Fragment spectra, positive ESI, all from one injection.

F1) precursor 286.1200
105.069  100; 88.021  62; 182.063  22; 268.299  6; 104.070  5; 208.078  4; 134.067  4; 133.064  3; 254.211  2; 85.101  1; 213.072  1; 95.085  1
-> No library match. Tentative formulas, best first: C12H20N3O3S+ (score 0.28, explains 82%). Small ions: 105.069 C8H9+. Observed at 10.4 min.

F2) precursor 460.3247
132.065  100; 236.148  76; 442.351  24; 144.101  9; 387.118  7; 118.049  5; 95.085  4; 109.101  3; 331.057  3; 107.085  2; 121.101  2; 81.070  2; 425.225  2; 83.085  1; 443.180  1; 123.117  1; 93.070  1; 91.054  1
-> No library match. Tentative formulas, best first: C24H46NO7+ (score 0.64, explains 75%). Small ions: 144.101 C7H14NO2+, 132.065 C5H10NO3+. Observed at 10.2 min.

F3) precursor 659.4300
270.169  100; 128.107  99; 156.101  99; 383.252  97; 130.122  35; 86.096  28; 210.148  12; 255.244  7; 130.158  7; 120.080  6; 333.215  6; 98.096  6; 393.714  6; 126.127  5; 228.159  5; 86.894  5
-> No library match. No confident formula. Small ions: 156.101 C8H14NO2+, 130.122 C7H16NO+, 128.107 C7H14NO+. Observed at 10.3 min.

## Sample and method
Source given for the study: environmental samples
Instrument: Q Exactive
Extract: solid phase extraction (PPL), methanol
Material: soil dissolved organic matter
Method: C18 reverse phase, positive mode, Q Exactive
Project: Soil DOM
